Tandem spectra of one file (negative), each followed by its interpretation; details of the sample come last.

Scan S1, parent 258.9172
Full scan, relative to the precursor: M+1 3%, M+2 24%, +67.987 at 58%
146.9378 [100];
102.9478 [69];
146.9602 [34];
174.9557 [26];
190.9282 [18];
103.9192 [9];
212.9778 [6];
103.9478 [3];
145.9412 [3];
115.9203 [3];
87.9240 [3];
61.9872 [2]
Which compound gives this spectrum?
Likely inorganic or metal-containing ion. Eluted at 1289 s. Energy setting: 30.

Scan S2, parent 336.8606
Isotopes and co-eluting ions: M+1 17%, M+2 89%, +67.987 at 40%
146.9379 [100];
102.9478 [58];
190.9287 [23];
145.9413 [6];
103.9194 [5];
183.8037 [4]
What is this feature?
Likely inorganic or metal-containing ion. Eluted at 1289 s. Energy setting: 30.

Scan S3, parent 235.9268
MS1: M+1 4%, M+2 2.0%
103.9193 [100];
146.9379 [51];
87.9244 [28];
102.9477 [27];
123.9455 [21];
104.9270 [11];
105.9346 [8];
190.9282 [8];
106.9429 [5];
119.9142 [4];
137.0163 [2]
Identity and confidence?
Likely inorganic or metal-containing ion. Eluted at 1302 s. Energy setting: 30.

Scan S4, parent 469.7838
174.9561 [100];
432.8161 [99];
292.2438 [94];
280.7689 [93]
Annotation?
Likely inorganic or metal-containing ion. The spectrum may be mixed. Eluted at 1302 s. Energy setting: 30.

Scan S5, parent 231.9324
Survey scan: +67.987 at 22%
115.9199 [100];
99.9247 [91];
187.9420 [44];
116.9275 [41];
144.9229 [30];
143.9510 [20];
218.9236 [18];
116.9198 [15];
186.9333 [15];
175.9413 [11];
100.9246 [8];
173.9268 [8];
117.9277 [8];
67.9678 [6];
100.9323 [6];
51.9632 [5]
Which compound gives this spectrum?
Likely inorganic or metal-containing ion. Eluted at 1302 s. Energy setting: 30.

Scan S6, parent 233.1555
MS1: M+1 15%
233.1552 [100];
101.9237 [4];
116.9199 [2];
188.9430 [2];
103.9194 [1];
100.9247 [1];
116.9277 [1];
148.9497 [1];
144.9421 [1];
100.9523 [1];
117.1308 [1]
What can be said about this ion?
Likely inorganic or metal-containing ion. Eluted at 1313 s. Energy setting: 30.

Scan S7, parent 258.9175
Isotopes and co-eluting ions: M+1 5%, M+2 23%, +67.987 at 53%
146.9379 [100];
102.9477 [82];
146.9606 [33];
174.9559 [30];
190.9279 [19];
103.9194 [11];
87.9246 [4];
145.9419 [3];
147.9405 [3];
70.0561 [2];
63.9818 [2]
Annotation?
Likely inorganic or metal-containing ion. Eluted at 1321 s. Energy setting: 30.

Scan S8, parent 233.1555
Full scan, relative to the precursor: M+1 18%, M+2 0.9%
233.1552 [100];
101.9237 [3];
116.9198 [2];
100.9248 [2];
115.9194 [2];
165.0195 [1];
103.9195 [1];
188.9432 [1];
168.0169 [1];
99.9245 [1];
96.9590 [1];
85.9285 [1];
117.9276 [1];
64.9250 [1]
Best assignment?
Likely inorganic or metal-containing ion. Eluted at 1329 s. Energy setting: 30.

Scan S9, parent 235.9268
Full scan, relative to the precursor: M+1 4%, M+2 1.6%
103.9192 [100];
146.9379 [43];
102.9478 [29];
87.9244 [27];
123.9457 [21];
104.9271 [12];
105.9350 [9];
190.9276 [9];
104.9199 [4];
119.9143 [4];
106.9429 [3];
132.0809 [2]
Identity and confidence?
Likely inorganic or metal-containing ion. Eluted at 1334 s. Energy setting: 30.

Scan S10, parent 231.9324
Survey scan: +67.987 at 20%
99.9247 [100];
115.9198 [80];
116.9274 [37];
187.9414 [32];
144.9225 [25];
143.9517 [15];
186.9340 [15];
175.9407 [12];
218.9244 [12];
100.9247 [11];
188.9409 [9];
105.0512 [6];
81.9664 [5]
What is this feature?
Likely inorganic or metal-containing ion. Eluted at 1334 s. Energy setting: 30.

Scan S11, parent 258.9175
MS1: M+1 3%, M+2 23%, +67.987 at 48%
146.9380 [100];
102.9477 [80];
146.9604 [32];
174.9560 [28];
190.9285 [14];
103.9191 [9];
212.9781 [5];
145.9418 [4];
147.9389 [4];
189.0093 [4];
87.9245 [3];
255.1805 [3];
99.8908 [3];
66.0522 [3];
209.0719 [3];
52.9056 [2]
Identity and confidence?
Likely inorganic or metal-containing ion. Eluted at 1338 s. Energy setting: 30.

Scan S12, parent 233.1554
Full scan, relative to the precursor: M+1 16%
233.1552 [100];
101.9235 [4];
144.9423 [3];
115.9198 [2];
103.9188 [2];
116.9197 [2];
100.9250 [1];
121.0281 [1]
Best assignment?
Likely inorganic or metal-containing ion. Eluted at 1346 s. Energy setting: 30.

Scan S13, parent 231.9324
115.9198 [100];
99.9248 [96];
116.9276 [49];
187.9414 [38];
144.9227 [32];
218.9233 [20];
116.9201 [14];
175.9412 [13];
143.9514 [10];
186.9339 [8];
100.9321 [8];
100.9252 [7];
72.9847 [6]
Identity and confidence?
Likely inorganic or metal-containing ion. Eluted at 1350 s. Energy setting: 30.

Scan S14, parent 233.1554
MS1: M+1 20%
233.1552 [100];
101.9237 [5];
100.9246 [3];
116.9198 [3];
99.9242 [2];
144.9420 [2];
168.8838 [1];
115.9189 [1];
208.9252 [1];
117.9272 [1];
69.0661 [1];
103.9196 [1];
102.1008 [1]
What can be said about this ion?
Likely inorganic or metal-containing ion. Eluted at 1363 s. Energy setting: 30.

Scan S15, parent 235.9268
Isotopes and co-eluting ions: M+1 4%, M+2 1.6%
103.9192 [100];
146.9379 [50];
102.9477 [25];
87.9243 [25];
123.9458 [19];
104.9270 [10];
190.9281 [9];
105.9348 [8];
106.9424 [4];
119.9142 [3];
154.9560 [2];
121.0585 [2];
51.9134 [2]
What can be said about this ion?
Likely inorganic or metal-containing ion. Eluted at 1366 s. Energy setting: 30.

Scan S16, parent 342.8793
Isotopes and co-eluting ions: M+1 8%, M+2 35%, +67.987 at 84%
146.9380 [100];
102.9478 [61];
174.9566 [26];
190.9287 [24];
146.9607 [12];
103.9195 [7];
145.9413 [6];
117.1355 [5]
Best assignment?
Likely inorganic or metal-containing ion. Eluted at 1369 s. Energy setting: 30.

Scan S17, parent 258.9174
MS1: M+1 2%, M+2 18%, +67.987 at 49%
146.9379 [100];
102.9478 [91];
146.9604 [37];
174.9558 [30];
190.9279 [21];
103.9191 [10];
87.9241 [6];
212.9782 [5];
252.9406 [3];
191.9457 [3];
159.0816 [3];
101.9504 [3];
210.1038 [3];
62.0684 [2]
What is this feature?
Likely inorganic or metal-containing ion. Eluted at 1371 s. Energy setting: 30.

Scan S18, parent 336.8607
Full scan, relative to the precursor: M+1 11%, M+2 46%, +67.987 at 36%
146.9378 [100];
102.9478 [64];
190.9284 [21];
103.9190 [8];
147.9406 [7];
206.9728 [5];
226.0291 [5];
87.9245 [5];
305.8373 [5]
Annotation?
Likely inorganic or metal-containing ion. Eluted at 1371 s. Energy setting: 30.

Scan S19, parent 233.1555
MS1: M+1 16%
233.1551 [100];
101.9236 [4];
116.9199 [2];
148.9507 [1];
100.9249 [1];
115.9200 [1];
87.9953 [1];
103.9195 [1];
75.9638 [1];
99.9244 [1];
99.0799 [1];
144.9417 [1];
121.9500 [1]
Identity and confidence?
Likely inorganic or metal-containing ion. Eluted at 1379 s. Energy setting: 30.

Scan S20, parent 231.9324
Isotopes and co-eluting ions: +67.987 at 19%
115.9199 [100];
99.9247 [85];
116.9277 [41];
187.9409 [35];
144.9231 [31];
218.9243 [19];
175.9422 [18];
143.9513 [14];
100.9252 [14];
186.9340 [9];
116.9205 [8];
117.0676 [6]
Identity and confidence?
Likely inorganic or metal-containing ion. Eluted at 1383 s. Energy setting: 30.

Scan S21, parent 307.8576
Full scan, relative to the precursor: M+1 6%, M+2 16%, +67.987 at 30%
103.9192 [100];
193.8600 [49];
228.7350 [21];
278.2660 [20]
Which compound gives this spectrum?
Likely inorganic or metal-containing ion. Eluted at 1385 s. Energy setting: 30.

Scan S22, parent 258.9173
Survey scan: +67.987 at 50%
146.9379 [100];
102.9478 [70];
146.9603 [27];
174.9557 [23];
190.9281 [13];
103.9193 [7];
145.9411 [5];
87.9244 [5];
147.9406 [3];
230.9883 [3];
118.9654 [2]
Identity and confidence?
Likely inorganic or metal-containing ion. Eluted at 1388 s. Energy setting: 30.

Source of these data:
Organism listed for the study: Reticulitermes speratus
Mass spectrometer: Q Exactive
Sample metadata: tissue: Queen food; isolate: QF_MT548; organism: Reticulitermes speratus
Repository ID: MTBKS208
